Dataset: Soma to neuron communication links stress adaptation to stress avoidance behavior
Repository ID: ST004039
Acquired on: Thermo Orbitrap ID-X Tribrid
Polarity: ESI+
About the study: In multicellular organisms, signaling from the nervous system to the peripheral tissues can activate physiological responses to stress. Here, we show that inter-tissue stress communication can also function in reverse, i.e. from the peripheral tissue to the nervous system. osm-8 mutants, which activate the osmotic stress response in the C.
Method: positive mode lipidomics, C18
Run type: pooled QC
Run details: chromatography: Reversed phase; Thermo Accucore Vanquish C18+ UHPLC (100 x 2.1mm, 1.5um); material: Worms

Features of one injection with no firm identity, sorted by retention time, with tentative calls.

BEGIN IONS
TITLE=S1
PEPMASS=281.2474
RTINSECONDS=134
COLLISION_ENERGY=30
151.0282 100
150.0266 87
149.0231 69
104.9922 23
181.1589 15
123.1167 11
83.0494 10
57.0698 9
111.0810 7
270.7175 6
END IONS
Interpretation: Ion formula probably C18H33O2+. This scan alone may not settle the call. Much of the strong signal is not assigned to this ion. The spectrum may be mixed.

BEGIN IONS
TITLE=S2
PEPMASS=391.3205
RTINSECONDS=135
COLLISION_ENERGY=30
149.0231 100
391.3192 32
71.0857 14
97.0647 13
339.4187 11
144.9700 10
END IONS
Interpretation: Ion formula probably C25H43O3+. The spectrum may be mixed.

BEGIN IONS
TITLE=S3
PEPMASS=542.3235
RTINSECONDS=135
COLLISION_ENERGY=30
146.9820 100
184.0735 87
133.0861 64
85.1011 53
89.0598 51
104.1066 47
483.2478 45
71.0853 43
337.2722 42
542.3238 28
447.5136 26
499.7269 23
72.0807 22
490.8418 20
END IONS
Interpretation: Tentatively the lipid LPC 18:2 (C26H50NO7P, [M+Na]+). Another ion of the same compound would help confirm this. (p = 0.65) The spectrum may be mixed.
Peaks:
  m/z 71.0853 C5H11+
  m/z 72.0807 C4H10N+
  m/z 85.1011 C6H13+
  m/z 104.1066 C5H14NO+
  m/z 146.9820 C2H5NaO4P+
  m/z 337.2722 C21H37O3+
  m/z 483.2478 C23H41NaO7P+ (loss of C3H9N)
  m/z 542.3238 C26H50NNaO7P+ (precursor)

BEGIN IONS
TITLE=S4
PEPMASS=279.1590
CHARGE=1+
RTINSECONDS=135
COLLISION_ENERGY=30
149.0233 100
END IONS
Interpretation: Tentatively Dibutyl phthalate, CCCCOC(=O)c1ccccc1C(=O)OCCCC or a related isomer (C16H22O4, [M+H]+). Class: Benzene and substituted derivatives. (p = 0.55).
Possible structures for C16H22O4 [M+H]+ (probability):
  0.55 Dibutyl phthalate, CCCCOC(=O)c1ccccc1C(=O)OCCCC
  0.11 Diisobutyl phthalate, CC(C)COC(=O)c1ccccc1C(=O)OCC(C)C
  0.34 something else
Peaks:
  m/z 149.0233 C8H5O3+

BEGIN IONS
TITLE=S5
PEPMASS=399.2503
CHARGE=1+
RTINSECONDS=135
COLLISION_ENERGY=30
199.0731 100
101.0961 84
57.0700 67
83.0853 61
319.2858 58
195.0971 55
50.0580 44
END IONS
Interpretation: Tentatively Tri(butoxyethyl)phosphate, CCCCOCCOP(=O)(OCCOCCCC)OCCOCCCC (C18H39O7P, [M+H]+). Class: Organic phosphoric acids and derivatives. (p = 0.62).
Possible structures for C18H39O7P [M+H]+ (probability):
  0.62 Tri(butoxyethyl)phosphate, CCCCOCCOP(=O)(OCCOCCCC)OCCOCCCC
  0.05 tris(4-ethoxybutyl) phosphate, CCOCCCCOP(=O)(OCCCCOCC)OCCCCOCC
  0.33 something else
Peaks:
  m/z 57.0700 C4H9+
  m/z 83.0853 C6H11+
  m/z 101.0961 C6H13O+
  m/z 199.0731 C6H16O5P+

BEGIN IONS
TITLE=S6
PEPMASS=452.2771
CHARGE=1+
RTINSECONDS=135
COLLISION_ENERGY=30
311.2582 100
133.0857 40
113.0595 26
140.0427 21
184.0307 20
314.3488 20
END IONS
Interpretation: C21H43NO7P+; most likely C21H42NO7P as [M+H]+. No structure assigned. (p = 0.75) The spectrum may be mixed.
Peaks:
  m/z 113.0595 C6H9O2+
  m/z 133.0857 C6H13O3+
  m/z 311.2582 C19H35O3+

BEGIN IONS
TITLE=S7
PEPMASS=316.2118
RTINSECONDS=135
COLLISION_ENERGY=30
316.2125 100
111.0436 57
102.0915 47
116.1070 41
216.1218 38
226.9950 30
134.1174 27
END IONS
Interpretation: Ion formula probably C16H30NO5+. (p = 0.65) The spectrum may be mixed.
Possible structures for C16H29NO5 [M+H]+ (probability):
  0.16 COC(=O)CCC(=O)OCCN1C(C)(C)CC(O)CC1(C)C
  0.84 something else
Peaks:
  m/z 102.0915 C5H12NO+
  m/z 111.0436 C6H7O2+
  m/z 116.1070 C6H14NO+
  m/z 134.1174 C6H16NO2+
  m/z 216.1218 C10H18NO4+
  m/z 316.2125 C16H30NO5+ (precursor)

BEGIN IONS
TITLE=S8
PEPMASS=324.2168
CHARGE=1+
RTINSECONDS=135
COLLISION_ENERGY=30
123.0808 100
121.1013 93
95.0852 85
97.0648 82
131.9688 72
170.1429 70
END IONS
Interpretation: Ion formula probably C18H30NO4+. (p = 0.87).
Peaks:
  m/z 95.0852 C7H11+
  m/z 97.0648 C6H9O+
  m/z 121.1013 C9H13+
  m/z 123.0808 C8H11O+

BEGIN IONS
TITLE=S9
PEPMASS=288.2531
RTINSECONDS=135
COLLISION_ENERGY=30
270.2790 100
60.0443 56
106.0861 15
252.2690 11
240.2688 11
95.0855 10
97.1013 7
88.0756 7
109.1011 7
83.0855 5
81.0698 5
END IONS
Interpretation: Ion formula C16H34NO3+; adduct and structure open. Much of the strong signal is not assigned to this ion. The spectrum may be mixed.

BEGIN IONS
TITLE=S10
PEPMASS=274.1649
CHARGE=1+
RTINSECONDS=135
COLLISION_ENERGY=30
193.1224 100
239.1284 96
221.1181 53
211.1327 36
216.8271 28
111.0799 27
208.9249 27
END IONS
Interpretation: C13H24NO5+; most likely C13H20O5 as [M+NH4]+. No structure assigned.

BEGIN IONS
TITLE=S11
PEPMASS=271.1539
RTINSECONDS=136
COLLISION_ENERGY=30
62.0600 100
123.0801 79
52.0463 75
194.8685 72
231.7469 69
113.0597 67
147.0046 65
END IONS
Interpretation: Ion formula probably C14H23O5+. Another ion of the same compound would help confirm this. Much of the strong signal is not assigned to this ion. The spectrum may be mixed.

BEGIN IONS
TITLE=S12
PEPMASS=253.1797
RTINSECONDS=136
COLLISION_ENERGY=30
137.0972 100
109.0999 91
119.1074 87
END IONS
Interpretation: Ion formula probably C15H25O3+. The spectrum may be mixed.

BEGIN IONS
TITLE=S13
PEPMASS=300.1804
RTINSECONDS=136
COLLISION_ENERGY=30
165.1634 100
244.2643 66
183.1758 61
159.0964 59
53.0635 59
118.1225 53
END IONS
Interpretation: Ion formula probably C15H26NO5+. The spectrum may be mixed.

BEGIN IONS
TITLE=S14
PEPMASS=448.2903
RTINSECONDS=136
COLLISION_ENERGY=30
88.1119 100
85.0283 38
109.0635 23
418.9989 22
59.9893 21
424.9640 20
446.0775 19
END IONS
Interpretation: By mass alone: 88.1119 C5H14N+, 85.0283 C4H5O2+. Tentative formulas, best first: C22H42NO8+ 0.23. The spectrum may be mixed.

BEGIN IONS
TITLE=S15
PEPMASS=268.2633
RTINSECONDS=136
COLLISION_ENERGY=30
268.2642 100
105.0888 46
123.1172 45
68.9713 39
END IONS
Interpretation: Ion formula C17H34NO+; adduct and structure open. Another ion of the same compound would help confirm this.
